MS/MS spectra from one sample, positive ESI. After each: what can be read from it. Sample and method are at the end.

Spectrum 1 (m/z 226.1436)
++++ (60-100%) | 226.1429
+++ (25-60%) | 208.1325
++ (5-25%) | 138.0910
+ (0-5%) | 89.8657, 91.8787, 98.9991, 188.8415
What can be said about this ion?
C12H20NO3+; most likely C12H19NO3 as [M+H]+. No structure assigned. RT = 2409 s.
Fragment ions: 138.0910 C8H12NO+ (C4H8O2 lost) | 208.1325 C12H18NO2+ (H2O lost) | 226.1429 C12H20NO3+ (precursor)

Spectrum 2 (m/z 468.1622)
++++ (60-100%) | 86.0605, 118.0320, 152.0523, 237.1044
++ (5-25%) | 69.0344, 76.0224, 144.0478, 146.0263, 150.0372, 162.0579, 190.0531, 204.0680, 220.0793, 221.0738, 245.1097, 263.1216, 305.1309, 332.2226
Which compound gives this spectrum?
Fragments with one fitting formula: 86.0605 C4H8NO+. Candidate ion formulas, none certain: C21H30N3O5S2+ 0.09. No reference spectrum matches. RT = 2412 s

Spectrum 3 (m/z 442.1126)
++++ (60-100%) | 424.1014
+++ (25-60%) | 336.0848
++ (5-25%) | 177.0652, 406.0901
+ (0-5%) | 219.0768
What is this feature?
Neutral losses: H2O to 424.1014. Candidate ion formulas, none certain: C14H24N3O11S+ 0.21. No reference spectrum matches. RT = 2426 s

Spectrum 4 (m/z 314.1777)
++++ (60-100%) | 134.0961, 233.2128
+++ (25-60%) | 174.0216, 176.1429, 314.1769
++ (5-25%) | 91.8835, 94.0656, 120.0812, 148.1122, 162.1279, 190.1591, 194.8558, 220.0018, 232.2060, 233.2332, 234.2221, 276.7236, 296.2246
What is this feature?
Candidate ion formulas, none certain: C16H28NO3S+ 0.80. If right, neutral C16H27NO3S, [M+H]+. Assuming C16H28NO3S+: assigned ions: 234.2221 C16H28N+, 232.2060 C16H26N+, 190.1591 C13H20N+, 176.1429 C12H18N+, 174.0216 C6H8NO3S+, 162.1279 C11H16N+, 148.1122 C10H14N+, 134.0961 C9H12N+, 120.0812 C8H10N+, 94.0656 C6H8N+. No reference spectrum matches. RT = 2441 s

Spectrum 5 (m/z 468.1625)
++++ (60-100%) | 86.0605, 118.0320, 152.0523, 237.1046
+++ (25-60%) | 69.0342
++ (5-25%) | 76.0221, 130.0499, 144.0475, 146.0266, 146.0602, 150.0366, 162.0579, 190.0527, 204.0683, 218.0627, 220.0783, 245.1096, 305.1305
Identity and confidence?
Fragments with one fitting formula: 130.0499 C5H8NO3+, 86.0605 C4H8NO+, 69.0342 C4H5O+. Candidate ion formulas, none certain: C21H30N3O5S2+ 0.11. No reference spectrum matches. RT = 2446 s

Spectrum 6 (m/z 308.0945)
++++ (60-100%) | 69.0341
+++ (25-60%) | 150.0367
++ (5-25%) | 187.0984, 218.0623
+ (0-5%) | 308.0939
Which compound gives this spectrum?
Best ion formula, uncertain: C15H18NO4S+. RT = 2457 s.
Fragment ions: 69.0341 C4H5O+ | 150.0367 C8H8NS+ | 187.0984 C12H13NO+• | 218.0623 C12H12NOS+ (C3H6O3 lost) | 308.0939 C15H18NO4S+ (precursor)

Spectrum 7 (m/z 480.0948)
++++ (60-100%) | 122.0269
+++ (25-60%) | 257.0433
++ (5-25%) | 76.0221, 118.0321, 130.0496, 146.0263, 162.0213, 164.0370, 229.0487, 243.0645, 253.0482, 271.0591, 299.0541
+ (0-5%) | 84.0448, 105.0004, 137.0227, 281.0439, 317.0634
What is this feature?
C21H22NO10S+; most likely C21H21NO10S as [M+H]+. No structure assigned. Class: Carboxylic acids and derivatives. A better scan would help confirm this. RT = 2461 s.
Fragment ions: 76.0221 C2H6NS+ | 118.0321 C4H8NOS+ | 122.0269 C3H8NO2S+ | 130.0496 C5H8NO3+ | 146.0263 C5H8NO2S+ | 162.0213 C5H8NO3S+ | 164.0370 C5H10NO3S+ | 229.0487 C13H9O4+ | 243.0645 C14H11O4+ | 253.0482 C15H9O4+ | 257.0433 C14H9O5+ | 271.0591 C15H11O5+ | 299.0541 C16H11O6+

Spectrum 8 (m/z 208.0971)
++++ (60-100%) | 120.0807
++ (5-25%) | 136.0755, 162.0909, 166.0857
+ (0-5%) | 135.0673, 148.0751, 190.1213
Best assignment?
[M+H]+ of C11H13NO3; best candidate, uncertain: N-acetylphenylalanine, CC(=O)NC(Cc1ccccc1)C(=O)O. Class: Carboxylic acids and derivatives. RT = 2496 s.
Chance of each structure for C11H13NO3 [M+H]+: N-acetylphenylalanine, CC(=O)NC(Cc1ccccc1)C(=O)O (61%) | not listed (39%)
Fragment ions: 120.0807 C8H10N+ (C3H4O3 lost) | 136.0755 C8H10NO+ (C3H4O2 lost) | 148.0751 C9H10NO+ (C2H4O2 lost) | 162.0909 C10H12NO+ (CH2O2 lost) | 166.0857 C9H12NO2+ (C2H2O lost)

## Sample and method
Source: Streptomyces coelicolor
MS platform: Diones UltiMate 3000
Study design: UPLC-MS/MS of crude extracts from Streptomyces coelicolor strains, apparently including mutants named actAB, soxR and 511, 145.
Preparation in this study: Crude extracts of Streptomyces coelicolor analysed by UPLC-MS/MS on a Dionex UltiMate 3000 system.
Dataset: Streptomyces data August 2019
Tags: Streptomyces
Repository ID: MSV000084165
